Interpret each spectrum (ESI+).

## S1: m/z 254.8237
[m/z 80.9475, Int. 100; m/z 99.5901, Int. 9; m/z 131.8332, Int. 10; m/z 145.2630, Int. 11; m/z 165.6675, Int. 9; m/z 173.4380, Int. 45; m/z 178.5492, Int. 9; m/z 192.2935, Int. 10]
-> Reads as salt cluster ion (Cl4Na5+). A better scan would help confirm this. RT = 1283 s

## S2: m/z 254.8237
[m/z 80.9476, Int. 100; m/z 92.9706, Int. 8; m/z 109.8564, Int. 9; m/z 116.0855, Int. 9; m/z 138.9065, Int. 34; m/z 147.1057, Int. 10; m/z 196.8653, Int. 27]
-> Reads as salt cluster ion (Cl4Na5+). RT = 1255 s

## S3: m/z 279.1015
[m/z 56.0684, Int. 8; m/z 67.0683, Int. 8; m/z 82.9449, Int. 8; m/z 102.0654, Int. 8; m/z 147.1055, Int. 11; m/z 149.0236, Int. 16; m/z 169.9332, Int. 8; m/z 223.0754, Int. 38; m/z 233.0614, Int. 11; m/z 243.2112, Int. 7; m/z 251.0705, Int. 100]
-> Mass differences fit C2H4 to 251.0705. Tentative formulas, best first: C18H15O3+ 0.90. If C18H15O3+: fragment formulas: 251.0705 C16H11O3+, 223.0754 C15H11O2+, 149.0236 C8H5O3+. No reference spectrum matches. RT = 1254 s

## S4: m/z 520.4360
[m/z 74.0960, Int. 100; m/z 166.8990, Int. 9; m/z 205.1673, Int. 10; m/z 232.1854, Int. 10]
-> Ion formula probably C32H58NO4+. RT = 1246 s.
Peak formulas, by exact mass: 74.0960: C4H12N+

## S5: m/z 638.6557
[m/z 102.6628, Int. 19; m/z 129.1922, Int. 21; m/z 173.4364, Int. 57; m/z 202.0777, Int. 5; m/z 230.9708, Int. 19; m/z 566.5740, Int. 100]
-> Reads as inorganic or metal-containing ion. A better scan would help confirm this. RT = 1291 s

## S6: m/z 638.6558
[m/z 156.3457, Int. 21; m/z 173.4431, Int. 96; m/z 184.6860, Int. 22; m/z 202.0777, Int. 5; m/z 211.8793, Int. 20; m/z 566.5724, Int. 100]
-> Reads as inorganic or metal-containing ion. A better scan would help confirm this. RT = 1251 s

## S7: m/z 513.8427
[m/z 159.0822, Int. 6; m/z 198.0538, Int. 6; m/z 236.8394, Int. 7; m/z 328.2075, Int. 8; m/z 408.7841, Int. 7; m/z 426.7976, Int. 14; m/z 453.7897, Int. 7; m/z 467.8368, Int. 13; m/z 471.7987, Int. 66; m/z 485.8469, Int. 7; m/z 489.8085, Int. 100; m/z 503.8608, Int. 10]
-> Reads as inorganic or metal-containing ion. RT = 1293 s

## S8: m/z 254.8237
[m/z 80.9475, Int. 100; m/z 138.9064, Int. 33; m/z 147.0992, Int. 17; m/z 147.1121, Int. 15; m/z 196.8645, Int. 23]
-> Reads as salt cluster ion (Cl4Na5+). RT = 1301 s

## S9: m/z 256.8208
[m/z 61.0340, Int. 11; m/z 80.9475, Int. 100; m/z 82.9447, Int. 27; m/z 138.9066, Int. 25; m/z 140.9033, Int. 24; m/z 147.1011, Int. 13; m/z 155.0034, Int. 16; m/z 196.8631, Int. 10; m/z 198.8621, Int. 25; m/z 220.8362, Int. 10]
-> Reads as inorganic or metal-containing ion. RT = 1233 s

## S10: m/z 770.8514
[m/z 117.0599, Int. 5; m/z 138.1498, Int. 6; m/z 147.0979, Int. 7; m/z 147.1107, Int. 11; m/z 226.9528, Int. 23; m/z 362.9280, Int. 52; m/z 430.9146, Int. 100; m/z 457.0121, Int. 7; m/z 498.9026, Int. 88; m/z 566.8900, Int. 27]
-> Reads as salt cluster ion (C11H7O18F6Na10+). RT = 1330 s

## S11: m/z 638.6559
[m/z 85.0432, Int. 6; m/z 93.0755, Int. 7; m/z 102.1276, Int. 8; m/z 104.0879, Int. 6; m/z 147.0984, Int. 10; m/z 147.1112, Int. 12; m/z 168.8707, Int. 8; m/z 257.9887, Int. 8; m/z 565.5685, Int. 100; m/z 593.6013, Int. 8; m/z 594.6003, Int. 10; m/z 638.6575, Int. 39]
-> Reads as inorganic or metal-containing ion. RT = 1283 s

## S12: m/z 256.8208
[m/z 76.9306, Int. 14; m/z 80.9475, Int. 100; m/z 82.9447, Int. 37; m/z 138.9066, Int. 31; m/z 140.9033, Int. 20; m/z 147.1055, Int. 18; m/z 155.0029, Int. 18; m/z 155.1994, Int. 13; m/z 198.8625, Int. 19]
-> Reads as inorganic or metal-containing ion. RT = 1285 s

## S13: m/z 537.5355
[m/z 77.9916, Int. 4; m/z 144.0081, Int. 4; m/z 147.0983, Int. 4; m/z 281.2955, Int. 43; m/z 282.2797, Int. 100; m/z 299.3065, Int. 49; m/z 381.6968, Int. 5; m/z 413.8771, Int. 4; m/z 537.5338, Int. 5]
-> Composition C34H69N2O2+; not identified further. RT = 1299 s

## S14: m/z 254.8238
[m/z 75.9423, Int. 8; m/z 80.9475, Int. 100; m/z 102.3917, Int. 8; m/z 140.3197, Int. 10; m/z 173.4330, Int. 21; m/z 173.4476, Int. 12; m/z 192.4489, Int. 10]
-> Reads as inorganic or metal-containing ion. A better scan would help confirm this. RT = 1240 s

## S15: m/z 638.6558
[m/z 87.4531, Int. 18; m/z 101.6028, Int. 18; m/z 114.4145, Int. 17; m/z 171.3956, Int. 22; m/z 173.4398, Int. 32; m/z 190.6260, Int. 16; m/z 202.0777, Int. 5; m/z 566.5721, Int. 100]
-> Reads as inorganic or metal-containing ion. A better scan would help confirm this. RT = 1276 s

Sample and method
MS platform: Orbitrap ID-X
Sample metadata: run type: pooled QC; method: reverse phase, positive mode, MS/MS without DDA, Orbitrap ID-X
Project: Komagataella phaffii lipids RP IDX
Tags: yeast, RP, lipids
